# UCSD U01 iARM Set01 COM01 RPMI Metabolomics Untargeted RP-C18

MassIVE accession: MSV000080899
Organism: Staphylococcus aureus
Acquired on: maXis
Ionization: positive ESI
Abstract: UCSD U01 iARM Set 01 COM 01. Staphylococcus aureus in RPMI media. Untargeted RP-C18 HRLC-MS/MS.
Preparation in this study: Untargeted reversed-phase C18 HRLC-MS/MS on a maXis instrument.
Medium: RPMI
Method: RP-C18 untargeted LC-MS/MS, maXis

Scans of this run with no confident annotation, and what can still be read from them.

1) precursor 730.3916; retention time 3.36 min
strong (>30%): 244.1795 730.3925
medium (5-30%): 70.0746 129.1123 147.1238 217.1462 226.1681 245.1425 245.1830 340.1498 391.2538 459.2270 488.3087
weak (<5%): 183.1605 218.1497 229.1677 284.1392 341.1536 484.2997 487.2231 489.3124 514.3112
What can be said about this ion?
Not annotated.

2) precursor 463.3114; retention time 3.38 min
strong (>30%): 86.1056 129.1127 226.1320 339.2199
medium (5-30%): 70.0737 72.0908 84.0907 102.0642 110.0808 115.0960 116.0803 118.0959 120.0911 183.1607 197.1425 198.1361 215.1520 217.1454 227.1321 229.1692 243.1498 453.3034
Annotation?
Unassigned.

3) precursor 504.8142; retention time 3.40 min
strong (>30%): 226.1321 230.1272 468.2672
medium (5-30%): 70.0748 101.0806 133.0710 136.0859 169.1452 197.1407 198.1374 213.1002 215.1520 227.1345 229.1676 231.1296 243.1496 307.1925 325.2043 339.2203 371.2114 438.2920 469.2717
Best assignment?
Not annotated.

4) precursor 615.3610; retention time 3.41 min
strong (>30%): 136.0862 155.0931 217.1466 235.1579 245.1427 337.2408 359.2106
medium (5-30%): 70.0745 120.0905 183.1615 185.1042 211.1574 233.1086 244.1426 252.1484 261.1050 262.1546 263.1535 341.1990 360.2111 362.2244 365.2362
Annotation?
No confident match or formula.

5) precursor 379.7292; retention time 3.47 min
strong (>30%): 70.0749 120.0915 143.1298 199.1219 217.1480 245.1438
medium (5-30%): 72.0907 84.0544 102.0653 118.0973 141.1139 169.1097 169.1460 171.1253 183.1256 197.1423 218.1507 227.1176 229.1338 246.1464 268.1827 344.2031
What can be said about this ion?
Unassigned.

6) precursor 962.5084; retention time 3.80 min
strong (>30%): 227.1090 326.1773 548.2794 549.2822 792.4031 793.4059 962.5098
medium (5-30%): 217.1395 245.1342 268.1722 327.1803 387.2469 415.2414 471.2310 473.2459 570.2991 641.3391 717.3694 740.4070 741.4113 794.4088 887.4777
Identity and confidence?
Ion C48H68N9O12+, likely [M+H]+ of C48H67N9O12; structure open. A better scan would help confirm this. (p = 0.73).
Ranked candidates for C48H67N9O12 [M+H]+: CC(NC(=O)C(N)C(C)C)C(=O)N1CCCC1C(=O)NC(Cc1ccccc1)C(=O)N1CCCC1C(=O)NC(CCC(=O)O)C(=O)NC(C(=O)NC(Cc1ccccc1)C(=O)NCC(=O)O)C(C)C (in silico) (10%); other (90%)

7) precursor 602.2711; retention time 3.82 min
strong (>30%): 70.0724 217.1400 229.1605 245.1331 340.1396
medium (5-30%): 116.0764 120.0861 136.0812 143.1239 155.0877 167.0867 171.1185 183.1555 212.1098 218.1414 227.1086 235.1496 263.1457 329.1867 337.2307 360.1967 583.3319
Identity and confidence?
Ion C29H40N5O7S+, likely [M+H]+ of C29H39N5O7S; structure open. A better scan would help confirm this. (p = 0.74).
Annotated peaks: 155.0877: C9H15S+; 171.1185: C13H15+; 212.1098: C11H18NOS+
Ranked candidates for C29H39N5O7S [M+H]+: CSCCC(NC(=O)C1CCC(=O)N1)C(=O)N1CCCC1C(=O)NC(Cc1ccccc1)C(=O)N1CCCC1C(=O)O (in silico) (16%); other (84%)

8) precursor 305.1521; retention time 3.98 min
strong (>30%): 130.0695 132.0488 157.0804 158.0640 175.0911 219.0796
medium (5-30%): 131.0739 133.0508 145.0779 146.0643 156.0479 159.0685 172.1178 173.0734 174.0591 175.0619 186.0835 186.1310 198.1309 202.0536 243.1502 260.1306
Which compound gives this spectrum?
Ranked ion formulas (unconfirmed): C13H25N2O4S+ (94% of fragment height).

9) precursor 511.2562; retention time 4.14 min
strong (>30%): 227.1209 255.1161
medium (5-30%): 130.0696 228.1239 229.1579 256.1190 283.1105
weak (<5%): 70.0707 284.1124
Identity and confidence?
Ion C27H35N4O6+, likely [M+H]+ of C27H34N4O6; structure open.

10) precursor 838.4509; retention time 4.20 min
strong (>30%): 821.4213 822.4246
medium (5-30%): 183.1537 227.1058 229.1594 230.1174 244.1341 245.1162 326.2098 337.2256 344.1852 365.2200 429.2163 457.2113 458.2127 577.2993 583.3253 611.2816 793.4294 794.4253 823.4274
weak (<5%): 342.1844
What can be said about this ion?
Precursor loses NH3 to 821.4213, CH3NO to 793.4294.

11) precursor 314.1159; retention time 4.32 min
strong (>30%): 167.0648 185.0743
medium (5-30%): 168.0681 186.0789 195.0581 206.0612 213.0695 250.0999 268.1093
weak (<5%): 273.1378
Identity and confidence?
Ion formula probably C16H16N3O4+. A better scan would help confirm this. Some main peaks are unassigned, so the spectrum may be mixed.

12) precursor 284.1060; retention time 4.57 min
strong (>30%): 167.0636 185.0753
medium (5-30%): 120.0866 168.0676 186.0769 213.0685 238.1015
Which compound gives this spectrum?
Ion formula probably C15H14N3O3+. A better scan would help confirm this. Some main peaks are unassigned, so the spectrum may be mixed.

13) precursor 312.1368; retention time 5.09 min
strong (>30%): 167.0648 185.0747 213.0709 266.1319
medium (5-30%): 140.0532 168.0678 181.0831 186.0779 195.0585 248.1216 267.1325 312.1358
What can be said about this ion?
Ion formula probably C17H18N3O3+. This spectrum alone may not be enough to confirm it. Some main peaks are unassigned, so the spectrum may be mixed.

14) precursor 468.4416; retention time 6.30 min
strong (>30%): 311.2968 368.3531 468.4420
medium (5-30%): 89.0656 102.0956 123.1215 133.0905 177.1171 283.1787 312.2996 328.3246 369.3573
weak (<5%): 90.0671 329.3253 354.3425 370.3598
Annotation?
Tentatively CCCCCCCCCCCCCCCCCC(=O)OCCN1C(C)(C)CC(O)CC1(C)C or a related isomer (C29H57NO3, [M+H]+). (p = 0.60).
Annotated peaks: 311.2968: C20H39O2+; 328.3246: C20H42NO2+; 368.3531: C23H46NO2+; 468.4420: C29H58NO3+ precursor
Ranked candidates for C29H57NO3 [M+H]+: CCCCCCCCCCCCCCCCCC(=O)OCCN1C(C)(C)CC(O)CC1(C)C (60%); other (40%)

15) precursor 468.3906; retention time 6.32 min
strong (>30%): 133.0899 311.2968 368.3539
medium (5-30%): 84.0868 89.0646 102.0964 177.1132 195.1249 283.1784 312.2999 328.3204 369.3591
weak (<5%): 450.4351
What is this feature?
Composition C24H54NO7+; not identified further. Class: Organooxygen compounds. A better scan would help confirm this. (p = 0.94).
Annotated peaks: 283.1784: C12H27O7+; 368.3539: C23H46NO2+
